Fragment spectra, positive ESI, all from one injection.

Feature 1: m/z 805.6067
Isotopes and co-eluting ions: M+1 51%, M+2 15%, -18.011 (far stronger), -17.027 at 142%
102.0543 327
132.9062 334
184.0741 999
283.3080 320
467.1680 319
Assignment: Best ion formula, uncertain: C43H86N2O9P+. This scan alone may not settle the call. RT = 13.4 min Collision energy 30.

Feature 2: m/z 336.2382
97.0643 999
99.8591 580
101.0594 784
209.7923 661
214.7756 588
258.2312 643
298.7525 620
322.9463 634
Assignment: Ion formula C16H34NO6+; adduct and structure open. This scan alone may not settle the call. Much of the strong signal is not assigned to this ion. The spectrum may be mixed. RT = 13.4 min Collision energy 30.

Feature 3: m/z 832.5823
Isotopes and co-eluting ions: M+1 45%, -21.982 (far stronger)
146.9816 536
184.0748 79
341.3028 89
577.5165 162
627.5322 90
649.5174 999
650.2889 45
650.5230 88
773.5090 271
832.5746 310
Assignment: Ion formula C46H84NNaO8P+; adduct and structure open. Likely class: Glycerophospholipids. RT = 13.5 min Collision energy 30.
Annotated peaks: m/z 832.5746 C46H84NNaO8P+ precursor; m/z 773.5090 C43H75NaO8P+; m/z 649.5174 C43H69O4+; m/z 184.0748 C12H10NO+; m/z 146.9816 C2H5NaO4P+

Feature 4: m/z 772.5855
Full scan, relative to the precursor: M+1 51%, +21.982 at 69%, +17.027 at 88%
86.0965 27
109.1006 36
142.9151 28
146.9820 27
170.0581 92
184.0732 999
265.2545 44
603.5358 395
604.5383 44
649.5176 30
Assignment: C43H83NO8P+; most likely C43H82NO8P as [M+H]+. No structure assigned. Likely class: Glycerophospholipids. RT = 13.5 min Collision energy 30.
Possible structures for C43H82NO8P [M+H]+ (probability): CCCCCCCCC=CCCCCCCCC(=O)OCC(COP(=O)(O)OCCN(C)C)OC(=O)CCCCCCCC=CCCCCCCCC (17%); something else (83%)
Annotated peaks: m/z 603.5358 C42H69NO+•; m/z 184.0732 C5H15NO4P+; m/z 170.0581 C4H13NO4P+

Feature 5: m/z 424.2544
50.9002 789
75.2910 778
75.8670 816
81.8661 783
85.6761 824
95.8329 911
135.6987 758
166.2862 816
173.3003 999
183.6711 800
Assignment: Best ion formula, uncertain: C19H38NO9+. Another ion of the same compound would help confirm this. Much of the strong signal is not assigned to this ion. The spectrum may be mixed. RT = 13.5 min Collision energy 30.

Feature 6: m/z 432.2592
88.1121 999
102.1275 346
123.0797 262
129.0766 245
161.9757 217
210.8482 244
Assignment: Low-mass fragments fit 102.1275 C6H16N+, 88.1121 C5H14N+. The spectrum may be mixed. RT = 13.6 min Collision energy 30.

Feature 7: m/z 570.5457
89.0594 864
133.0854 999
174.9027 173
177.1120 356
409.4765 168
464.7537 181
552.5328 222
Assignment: C35H72NO4+; most likely C35H71NO4 as [M+H]+. No structure assigned. Likely class: Sphingolipids. This scan alone may not settle the call. The spectrum may be mixed. RT = 13.7 min Collision energy 30.
Annotated peaks: m/z 552.5328 C35H70NO3+; m/z 409.4765 C29H61+

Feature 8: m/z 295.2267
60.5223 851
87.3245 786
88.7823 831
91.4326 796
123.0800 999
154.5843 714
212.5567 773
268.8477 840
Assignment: Best ion formula, uncertain: C18H31O3+. Possibly formed in the source. Much of the strong signal is not assigned to this ion. The spectrum may be mixed. RT = 13.7 min Collision energy 30.

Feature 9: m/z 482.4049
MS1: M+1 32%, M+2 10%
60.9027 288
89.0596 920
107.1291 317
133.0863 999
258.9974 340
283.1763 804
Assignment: C25H56NO7+; most likely C25H52O7 as [M+NH4]+. No structure assigned. Likely class: Organooxygen compounds. This scan alone may not settle the call. RT = 13.7 min Collision energy 30.
Possible structures for C25H52O7 [M+NH4]+ (probability): CCCCCCCCCCCCCOCCOCCOCCOCCOCCOCCO (34%); something else (66%)

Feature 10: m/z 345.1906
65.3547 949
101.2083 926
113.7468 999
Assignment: Best ion formula, uncertain: C17H29O7+. Another ion of the same compound would help confirm this. Much of the strong signal is not assigned to this ion. The spectrum may be mixed. RT = 14.0 min Collision energy 30.

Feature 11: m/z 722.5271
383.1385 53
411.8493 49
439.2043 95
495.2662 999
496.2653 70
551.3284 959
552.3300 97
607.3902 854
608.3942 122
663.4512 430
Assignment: Precursor loses C3H9N to 663.4512. Tentative formulas, best first: C45H73NO4P+ 0.27; C46H73ClNO3+ 0.09. The spectrum may be mixed. RT = 14.2 min Collision energy 30.

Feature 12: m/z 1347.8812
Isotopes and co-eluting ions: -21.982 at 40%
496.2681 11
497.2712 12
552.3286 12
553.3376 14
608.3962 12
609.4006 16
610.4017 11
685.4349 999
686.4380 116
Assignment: Best ion formula, uncertain: C84H126NaO8P2+. Another ion of the same compound would help confirm this. Much of the strong signal is not assigned to this ion. RT = 14.2 min Collision energy 30.

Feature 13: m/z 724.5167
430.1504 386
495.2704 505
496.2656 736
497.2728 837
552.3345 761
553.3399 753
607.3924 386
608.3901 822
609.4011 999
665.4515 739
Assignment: Best ion formula, uncertain: C35H75NNaO12+. Another ion of the same compound would help confirm this. Much of the strong signal is not assigned to this ion. RT = 14.2 min Collision energy 30.

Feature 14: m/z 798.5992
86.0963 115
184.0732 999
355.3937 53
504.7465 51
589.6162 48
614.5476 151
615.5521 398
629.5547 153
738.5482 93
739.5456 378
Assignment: Best ion formula, uncertain: C45H85NO8P+. Likely class: Glycerophospholipids. RT = 14.2 min Collision energy 30.
Annotated peaks: m/z 355.3937 C24H51O+; m/z 184.0732 C5H15NO4P+; m/z 86.0963 C5H12N+

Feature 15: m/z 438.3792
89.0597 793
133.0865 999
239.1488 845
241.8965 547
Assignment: Best ion formula, uncertain: C23H52NO6+. This scan alone may not settle the call. RT = 14.2 min Collision energy 30.
Annotated peaks: m/z 239.1488 C10H23O6+

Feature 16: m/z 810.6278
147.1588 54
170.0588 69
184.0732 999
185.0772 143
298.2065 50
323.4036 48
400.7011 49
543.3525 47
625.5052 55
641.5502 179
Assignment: Best ion formula, uncertain: C47H87NO7P+. RT = 14.3 min Collision energy 30.

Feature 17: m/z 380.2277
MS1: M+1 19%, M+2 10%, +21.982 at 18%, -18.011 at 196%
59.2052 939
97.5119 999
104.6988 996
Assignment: Best ion formula, uncertain: C17H34NO8+. Another ion of the same compound would help confirm this. Much of the strong signal is not assigned to this ion. RT = 14.4 min Collision energy 30.

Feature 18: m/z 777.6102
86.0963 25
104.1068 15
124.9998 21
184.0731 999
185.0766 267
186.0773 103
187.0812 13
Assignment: Best ion formula, uncertain: C42H86N2O8P+. Another ion of the same compound would help confirm this. The spectrum may be mixed. RT = 14.4 min Collision energy 30.
Annotated peaks: m/z 184.0731 C5H15NO4P+

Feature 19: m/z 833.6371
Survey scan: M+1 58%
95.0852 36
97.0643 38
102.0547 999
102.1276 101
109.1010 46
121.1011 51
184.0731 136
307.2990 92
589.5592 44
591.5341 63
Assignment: Low-mass fragments fit 121.1011 C9H13+, 102.1276 C6H16N+, 102.0547 C4H8NO2+. RT = 14.6 min Collision energy 30.

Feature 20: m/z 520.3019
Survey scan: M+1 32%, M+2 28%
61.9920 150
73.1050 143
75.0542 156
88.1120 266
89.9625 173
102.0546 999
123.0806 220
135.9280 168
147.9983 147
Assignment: Low-mass fragments fit 123.0806 C8H11O+, 102.0546 C4H8NO2+, 88.1120 C5H14N+. Tentative formulas, best first: C27H42N3O7+ 0.16. RT = 14.6 min Collision energy 30.

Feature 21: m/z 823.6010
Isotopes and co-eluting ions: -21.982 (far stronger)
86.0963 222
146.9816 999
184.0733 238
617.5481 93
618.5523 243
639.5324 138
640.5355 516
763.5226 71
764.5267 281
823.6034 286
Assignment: Precursor loses C3H9N to 764.5267. Low-mass fragments fit 86.0963 C5H12N+. RT = 14.7 min Collision energy 30.

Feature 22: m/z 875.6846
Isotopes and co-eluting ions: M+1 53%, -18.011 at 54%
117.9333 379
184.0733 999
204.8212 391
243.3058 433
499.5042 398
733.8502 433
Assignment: A weak lead: PC 40:2;O, C48H92NO9P, [M+NH4]+. Much of the strong signal is not assigned to this ion. RT = 14.7 min Collision energy 30.

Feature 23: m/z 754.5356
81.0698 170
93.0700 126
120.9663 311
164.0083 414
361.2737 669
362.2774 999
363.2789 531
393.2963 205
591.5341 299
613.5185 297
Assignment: Best ion formula, uncertain: C40H78NNaO8P+. Likely class: Glycerophospholipids. The spectrum may be mixed. RT = 14.7 min Collision energy 30.
Annotated peaks: m/z 591.5341 C38H71O4+; m/z 393.2963 C22H42NaO4+; m/z 361.2737 C23H37O3+; m/z 164.0083 C2H8NNaO4P+; m/z 93.0700 C7H9+; m/z 81.0698 C6H9+

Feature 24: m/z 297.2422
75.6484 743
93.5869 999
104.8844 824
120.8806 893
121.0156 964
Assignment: Best ion formula, uncertain: C18H33O3+. This scan alone may not settle the call. Much of the strong signal is not assigned to this ion. The spectrum may be mixed. RT = 14.7 min Collision energy 30.

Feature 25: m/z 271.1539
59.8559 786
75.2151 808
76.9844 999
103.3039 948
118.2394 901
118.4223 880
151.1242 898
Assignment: Best ion formula, uncertain: C14H23O5+. Another ion of the same compound would help confirm this. Much of the strong signal is not assigned to this ion. The spectrum may be mixed. RT = 14.8 min Collision energy 30.

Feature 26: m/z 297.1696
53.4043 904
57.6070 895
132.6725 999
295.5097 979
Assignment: Best ion formula, uncertain: C16H25O5+. Another ion of the same compound would help confirm this. Much of the strong signal is not assigned to this ion. The spectrum may be mixed. RT = 14.8 min Collision energy 30.

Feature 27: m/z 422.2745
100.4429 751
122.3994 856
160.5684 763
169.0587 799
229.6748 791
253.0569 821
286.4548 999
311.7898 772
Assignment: Best ion formula, uncertain: C20H40NO8+. Another ion of the same compound would help confirm this. Much of the strong signal is not assigned to this ion. The spectrum may be mixed. RT = 14.8 min Collision energy 30.

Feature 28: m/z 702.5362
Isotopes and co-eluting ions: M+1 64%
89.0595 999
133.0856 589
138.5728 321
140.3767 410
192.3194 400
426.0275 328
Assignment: C35H76NO12+; most likely C35H72O12 as [M+NH4]+. No structure assigned. RT = 14.8 min Collision energy 30.
Annotated peaks: m/z 133.0856 C6H13O3+; m/z 89.0595 C4H9O2+

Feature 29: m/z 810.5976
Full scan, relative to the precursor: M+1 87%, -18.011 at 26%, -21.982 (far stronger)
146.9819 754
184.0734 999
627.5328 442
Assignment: Ion formula C44H86NNaO8P+; adduct and structure open. This scan alone may not settle the call. RT = 14.9 min Collision energy 30.
Annotated peaks: m/z 146.9819 C2H5NaO4P+

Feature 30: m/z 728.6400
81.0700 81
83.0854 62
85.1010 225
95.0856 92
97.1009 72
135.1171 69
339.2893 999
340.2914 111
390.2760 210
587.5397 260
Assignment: Low-mass fragments fit 97.1009 C7H13+, 95.0856 C7H11+, 85.1010 C6H13+, 83.0854 C6H11+, 81.0700 C6H9+. The spectrum may be mixed. RT = 14.9 min Collision energy 30.

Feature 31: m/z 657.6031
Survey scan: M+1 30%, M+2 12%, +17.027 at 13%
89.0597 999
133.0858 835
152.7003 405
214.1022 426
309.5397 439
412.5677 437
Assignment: Best ion formula, uncertain: C40H81O6+. RT = 15.0 min Collision energy 30.

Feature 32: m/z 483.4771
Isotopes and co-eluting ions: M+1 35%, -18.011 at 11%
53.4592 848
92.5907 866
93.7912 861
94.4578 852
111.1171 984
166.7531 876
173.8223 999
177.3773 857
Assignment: Best ion formula, uncertain: C31H63O3+. This scan alone may not settle the call. Much of the strong signal is not assigned to this ion. RT = 15.0 min Collision energy 30.

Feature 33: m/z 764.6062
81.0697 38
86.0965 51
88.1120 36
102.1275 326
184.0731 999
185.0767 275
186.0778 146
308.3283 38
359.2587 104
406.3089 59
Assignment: Low-mass fragments fit 102.1275 C6H16N+, 86.0965 C5H12N+. The spectrum may be mixed. RT = 15.0 min Collision energy 30.

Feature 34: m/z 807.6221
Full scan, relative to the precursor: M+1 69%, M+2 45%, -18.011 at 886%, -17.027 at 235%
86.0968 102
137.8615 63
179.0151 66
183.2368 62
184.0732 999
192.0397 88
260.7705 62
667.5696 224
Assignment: Likely the lipid PS O-37:1 (C43H84NO9P, [M+NH4]+). This scan alone may not settle the call. RT = 15.1 min Collision energy 30.
Annotated peaks: m/z 184.0732 C5H15NO4P+; m/z 86.0968 C5H12N+

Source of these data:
MS platform: Thermo Orbitrap ID-X Tribrid
Study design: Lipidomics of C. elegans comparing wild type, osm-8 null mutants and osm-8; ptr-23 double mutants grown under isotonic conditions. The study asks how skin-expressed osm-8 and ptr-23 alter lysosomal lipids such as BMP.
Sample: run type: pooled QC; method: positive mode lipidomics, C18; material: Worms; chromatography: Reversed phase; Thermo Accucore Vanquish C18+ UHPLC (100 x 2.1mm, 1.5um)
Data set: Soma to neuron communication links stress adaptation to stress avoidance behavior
